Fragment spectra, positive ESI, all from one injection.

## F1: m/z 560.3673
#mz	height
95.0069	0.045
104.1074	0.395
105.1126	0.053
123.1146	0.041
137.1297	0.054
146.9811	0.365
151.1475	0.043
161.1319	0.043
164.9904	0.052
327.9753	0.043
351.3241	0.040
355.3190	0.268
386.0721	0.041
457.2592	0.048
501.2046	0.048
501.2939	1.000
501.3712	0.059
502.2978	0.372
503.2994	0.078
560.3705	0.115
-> Tentatively the lipid LPC 19:0 (C27H56NO7P, [M+Na]+). (p = 0.54). RT = 4.6 min.
Annotated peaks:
560.3705 precursor
501.2939 C24H47NaO7P+ loss of C3H9N
355.3190 C22H43O3+
161.1319 C12H17+
151.1475 C11H19+
146.9811 C2H5NaO4P+
104.1074 C5H14NO+

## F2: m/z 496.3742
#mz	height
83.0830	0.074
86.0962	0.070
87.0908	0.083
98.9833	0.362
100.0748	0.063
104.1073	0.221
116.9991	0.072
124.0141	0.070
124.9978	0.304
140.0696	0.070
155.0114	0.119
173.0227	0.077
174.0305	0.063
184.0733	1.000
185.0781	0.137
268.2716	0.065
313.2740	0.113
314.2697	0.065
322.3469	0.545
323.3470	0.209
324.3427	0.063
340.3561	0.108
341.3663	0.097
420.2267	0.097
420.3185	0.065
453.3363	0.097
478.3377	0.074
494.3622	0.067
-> Ion formula probably C25H55NO6P+. Class: Glycerophospholipids. (p = 0.81). RT = 5.3 min.
Annotated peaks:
340.3561 C22H46NO+
322.3469 C22H44N+
314.2697 C18H36NO3+
313.2740 C19H37O3+
184.0733 C5H15NO4P+
174.0305 C6H9NO3P+
140.0696 C7H10NO2+
104.1073 C5H14NO+
100.0748 C5H10NO+
98.9833 H4O4P+
86.0962 C5H12N+

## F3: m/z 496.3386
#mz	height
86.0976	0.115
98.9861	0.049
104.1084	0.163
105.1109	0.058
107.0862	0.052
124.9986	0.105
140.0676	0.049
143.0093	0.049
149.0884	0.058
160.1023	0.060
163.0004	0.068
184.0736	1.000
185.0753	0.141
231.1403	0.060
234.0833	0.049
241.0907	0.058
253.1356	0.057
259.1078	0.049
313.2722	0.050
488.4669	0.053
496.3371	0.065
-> Ion formula C24H51NO7P+; adduct and structure open. Class: Glycerophospholipids. This scan alone may not settle the call. (p = 0.98). RT = 5.7 min.
Annotated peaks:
496.3371 precursor
313.2722 C19H37O3+
259.1078 C12H20O4P+
184.0736 C5H15NO4P+
163.0004 CH8O7P+
143.0093 C2H8O5P+
107.0862 C8H11+

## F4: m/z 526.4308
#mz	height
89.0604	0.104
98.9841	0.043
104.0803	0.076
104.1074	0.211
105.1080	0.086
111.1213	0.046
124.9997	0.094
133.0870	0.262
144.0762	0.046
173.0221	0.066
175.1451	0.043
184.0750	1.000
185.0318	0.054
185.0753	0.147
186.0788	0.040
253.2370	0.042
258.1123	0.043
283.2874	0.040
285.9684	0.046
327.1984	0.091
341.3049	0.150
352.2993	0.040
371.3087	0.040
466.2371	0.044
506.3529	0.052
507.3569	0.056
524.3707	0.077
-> Small ions: 104.1074 C5H14NO+, 89.0604 C4H9O2+. No formula scored well. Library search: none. RT = 5.0 min

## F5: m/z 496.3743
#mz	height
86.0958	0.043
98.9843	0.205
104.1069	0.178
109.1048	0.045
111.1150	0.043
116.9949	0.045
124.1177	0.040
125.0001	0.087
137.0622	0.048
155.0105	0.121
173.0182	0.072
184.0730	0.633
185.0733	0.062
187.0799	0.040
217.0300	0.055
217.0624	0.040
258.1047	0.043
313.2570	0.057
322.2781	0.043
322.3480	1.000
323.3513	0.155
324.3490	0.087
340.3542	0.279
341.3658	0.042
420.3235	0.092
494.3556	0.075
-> Likely formula C25H54NO6P ([M+H]+, ion C25H55NO6P+). (p = 0.75). RT = 5.3 min.
Annotated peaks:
420.3235 C22H47NO4P+ loss of C3H8O2
322.3480 C22H44N+
217.0624 C9H14O4P+
184.0730 C5H15NO4P+
155.0105 C3H8O5P+
125.0001 C2H6O4P+
104.1069 C5H14NO+
98.9843 H4O4P+
86.0958 C5H12N+

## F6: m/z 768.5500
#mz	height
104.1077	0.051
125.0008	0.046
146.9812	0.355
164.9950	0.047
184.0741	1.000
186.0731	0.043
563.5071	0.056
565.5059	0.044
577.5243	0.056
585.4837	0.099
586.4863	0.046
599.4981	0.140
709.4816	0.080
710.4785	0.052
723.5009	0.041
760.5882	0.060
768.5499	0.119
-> Ion formula probably C43H79NO8P+. RT = 5.2 min.
Annotated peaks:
768.5499 precursor
709.4816 C40H70O8P+ loss of C3H9N
184.0741 C5H15NO4P+
164.9950 C4H6O5P+
104.1077 C5H14NO+

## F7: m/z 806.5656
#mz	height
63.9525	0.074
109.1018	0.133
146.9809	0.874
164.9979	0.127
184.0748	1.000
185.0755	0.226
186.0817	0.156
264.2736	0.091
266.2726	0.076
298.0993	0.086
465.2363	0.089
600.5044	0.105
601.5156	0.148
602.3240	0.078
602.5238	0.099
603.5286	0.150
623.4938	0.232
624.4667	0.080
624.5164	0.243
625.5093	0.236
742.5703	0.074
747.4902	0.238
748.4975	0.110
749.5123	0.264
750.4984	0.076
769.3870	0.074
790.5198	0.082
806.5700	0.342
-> Probably PC 38:6, C46H80NO8P, as [M+H]+. (p = 0.76). RT = 4.8 min.
Annotated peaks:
806.5700 precursor
749.5123 C43H74O8P+ loss of C3H7N
602.5238 C35H73NO4P+
601.5156 C39H69O4+
184.0748 C12H10NO+
109.1018 C8H13+

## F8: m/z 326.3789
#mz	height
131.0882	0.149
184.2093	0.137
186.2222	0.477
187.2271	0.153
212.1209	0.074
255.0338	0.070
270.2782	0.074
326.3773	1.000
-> [M]+ of C22H48N; a weak lead is Didecyl-dimethylammonium, CCCCCCCCCC[N+](C)(C)CCCCCCCCCC or something close to it. RT = 5.3 min

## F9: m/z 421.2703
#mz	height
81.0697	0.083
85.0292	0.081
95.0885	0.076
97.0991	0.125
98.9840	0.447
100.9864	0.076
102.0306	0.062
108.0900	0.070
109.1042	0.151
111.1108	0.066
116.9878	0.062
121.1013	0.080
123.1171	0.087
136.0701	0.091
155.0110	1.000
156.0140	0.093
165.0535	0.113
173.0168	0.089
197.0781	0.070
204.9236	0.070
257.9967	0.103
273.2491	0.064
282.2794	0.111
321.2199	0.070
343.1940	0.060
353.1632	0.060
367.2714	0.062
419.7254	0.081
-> Ion formula probably C21H42O6P+. (p = 0.56). RT = 4.9 min.
Annotated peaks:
321.2199 C16H34O4P+
165.0535 C9H9O3+
155.0110 C3H8O5P+
123.1171 C9H15+
121.1013 C9H13+
98.9840 H4O4P+
85.0292 C4H5O2+
81.0697 C6H9+

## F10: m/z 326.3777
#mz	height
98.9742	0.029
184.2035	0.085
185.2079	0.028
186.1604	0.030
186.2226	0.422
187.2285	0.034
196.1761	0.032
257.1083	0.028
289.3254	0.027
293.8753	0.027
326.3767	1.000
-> [M]+ of C22H48N; a weak lead is Didecyl-dimethylammonium, CCCCCCCCCC[N+](C)(C)CCCCCCCCCC or something close to it. RT = 5.4 min

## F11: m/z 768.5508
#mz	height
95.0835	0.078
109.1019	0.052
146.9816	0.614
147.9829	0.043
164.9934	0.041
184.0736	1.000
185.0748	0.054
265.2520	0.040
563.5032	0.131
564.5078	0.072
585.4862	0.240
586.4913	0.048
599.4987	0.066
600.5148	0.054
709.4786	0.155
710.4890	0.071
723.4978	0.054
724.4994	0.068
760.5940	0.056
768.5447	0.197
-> Ion formula probably C43H79NO8P+. Class: Glycerophospholipids. (p = 0.52). RT = 5.2 min.
Annotated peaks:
768.5447 precursor
723.4978 C41H72O8P+ loss of C2H7N
709.4786 C40H70O8P+ loss of C3H9N
600.5148 C42H66NO+
585.4862 C38H65O4+
564.5078 C32H71NO4P+
563.5032 C36H67O4+
265.2520 C18H33O+
184.0736 C5H15NO4P+
109.1019 C8H13+

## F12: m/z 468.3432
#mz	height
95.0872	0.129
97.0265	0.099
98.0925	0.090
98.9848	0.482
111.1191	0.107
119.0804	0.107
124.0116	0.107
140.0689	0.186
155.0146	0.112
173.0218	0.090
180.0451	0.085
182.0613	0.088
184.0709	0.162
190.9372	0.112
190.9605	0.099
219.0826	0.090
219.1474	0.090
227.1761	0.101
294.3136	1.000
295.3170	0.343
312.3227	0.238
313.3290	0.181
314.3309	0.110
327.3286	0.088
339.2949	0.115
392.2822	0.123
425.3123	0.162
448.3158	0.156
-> Ion formula probably C23H51NO6P+. RT = 4.4 min

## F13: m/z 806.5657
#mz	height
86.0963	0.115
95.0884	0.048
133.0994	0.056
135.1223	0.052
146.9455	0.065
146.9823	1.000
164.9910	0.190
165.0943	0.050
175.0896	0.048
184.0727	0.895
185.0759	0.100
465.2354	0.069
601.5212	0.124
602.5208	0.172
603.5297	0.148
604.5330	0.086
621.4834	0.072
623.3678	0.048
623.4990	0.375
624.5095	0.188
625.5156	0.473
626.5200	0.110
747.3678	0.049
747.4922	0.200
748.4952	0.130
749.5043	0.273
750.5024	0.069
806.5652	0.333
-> Ion formula probably C46H81NO8P+. Class: Glycerophospholipids. (p = 0.63). RT = 5.2 min.
Annotated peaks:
806.5652 precursor
750.5024 C42H73NO8P+ loss of C4H8
747.4922 C43H72O8P+ loss of C3H9N
624.5095 C37H71NO4P+
623.4990 C34H72O7P+
623.3678 C34H56O8P+
621.4834 C34H70O7P+
184.0727 C5H15NO4P+
86.0963 C5H12N+

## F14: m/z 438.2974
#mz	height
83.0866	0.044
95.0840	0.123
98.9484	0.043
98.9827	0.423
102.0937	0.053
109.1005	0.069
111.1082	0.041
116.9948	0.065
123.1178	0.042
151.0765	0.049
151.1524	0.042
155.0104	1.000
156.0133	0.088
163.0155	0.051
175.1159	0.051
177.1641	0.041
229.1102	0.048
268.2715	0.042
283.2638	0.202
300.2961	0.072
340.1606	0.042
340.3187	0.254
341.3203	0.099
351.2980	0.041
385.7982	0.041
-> Ion formula C21H45NO6P+; adduct and structure open. This scan alone may not settle the call. (p = 0.93). RT = 5.1 min.
Annotated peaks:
283.2638 C18H35O2+
177.1641 C13H21+
163.0155 C5H8O4P+
155.0104 C3H8O5P+
109.1005 C8H13+

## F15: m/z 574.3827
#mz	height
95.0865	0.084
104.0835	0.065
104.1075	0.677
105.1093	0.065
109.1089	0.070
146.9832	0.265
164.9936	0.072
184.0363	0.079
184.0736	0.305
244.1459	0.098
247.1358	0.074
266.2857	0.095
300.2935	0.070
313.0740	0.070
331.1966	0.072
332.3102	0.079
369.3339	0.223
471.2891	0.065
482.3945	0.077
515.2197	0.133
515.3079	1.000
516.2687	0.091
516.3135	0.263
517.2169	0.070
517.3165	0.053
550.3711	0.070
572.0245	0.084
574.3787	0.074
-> Tentatively the lipid LPC 20:0 (C28H58NO7P, [M+Na]+). (p = 0.59). RT = 5.2 min.
Annotated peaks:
574.3787 precursor
515.3079 C25H49NaO7P+ loss of C3H9N
482.3945 C25H57NO5P+ loss of C3HNaO2
369.3339 C23H45O3+
146.9832 C4H4O4P+
104.1075 C5H14NO+

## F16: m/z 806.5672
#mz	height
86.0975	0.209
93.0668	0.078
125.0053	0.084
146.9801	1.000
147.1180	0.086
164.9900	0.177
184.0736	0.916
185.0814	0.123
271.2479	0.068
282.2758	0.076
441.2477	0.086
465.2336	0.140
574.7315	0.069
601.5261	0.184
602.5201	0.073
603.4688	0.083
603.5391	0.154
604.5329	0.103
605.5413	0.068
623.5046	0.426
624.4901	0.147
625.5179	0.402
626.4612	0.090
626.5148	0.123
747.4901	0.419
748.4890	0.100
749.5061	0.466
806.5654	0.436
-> Ion formula probably C46H81NO8P+. RT = 5.1 min

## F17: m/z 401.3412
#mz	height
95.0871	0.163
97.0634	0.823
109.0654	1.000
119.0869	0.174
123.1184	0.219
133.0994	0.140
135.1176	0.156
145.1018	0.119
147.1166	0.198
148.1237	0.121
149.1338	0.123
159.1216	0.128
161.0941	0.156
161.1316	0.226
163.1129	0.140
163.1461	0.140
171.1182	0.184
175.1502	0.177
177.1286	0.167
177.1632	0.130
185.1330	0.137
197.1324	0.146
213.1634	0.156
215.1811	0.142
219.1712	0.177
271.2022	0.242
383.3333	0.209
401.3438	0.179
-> Ion formula C27H45O2+; adduct and structure open. RT = 5.8 min

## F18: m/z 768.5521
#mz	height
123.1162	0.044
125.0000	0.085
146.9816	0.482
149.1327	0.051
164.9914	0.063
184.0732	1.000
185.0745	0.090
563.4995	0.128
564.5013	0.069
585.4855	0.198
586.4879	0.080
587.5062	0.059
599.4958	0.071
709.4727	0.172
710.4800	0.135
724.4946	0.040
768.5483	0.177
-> Ion formula probably C43H79NO8P+. RT = 5.7 min.
Annotated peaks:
768.5483 precursor
585.4855 C38H65O4+
184.0732 C5H15NO4P+
149.1327 C11H17+
125.0000 C2H6O4P+
123.1162 C9H15+

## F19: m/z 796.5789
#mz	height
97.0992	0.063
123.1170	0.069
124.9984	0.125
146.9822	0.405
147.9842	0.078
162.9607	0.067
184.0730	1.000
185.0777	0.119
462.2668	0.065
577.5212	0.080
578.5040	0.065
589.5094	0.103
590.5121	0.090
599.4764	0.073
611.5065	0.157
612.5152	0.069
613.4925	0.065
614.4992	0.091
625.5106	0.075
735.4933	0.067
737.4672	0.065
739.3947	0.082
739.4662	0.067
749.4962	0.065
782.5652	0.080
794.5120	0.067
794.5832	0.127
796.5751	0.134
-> Ion formula probably C45H83NO8P+. RT = 5.8 min.
Annotated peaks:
796.5751 precursor
782.5652 C44H81NO8P+ loss of CH2
613.4925 C36H70O5P+
612.5152 C43H66NO+
611.5065 C43H65NO+•
599.4764 C35H68O5P+
590.5121 C37H68NO4+
184.0730 C5H15NO4P+
123.1170 C9H15+

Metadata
Source: Mus musculus
Mass spectrometer: impact
This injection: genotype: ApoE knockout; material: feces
Data set: ApoE-Knockout Mice Hypoxia Antibiotics
Tags: Fecal, Mouse, Hypoxia
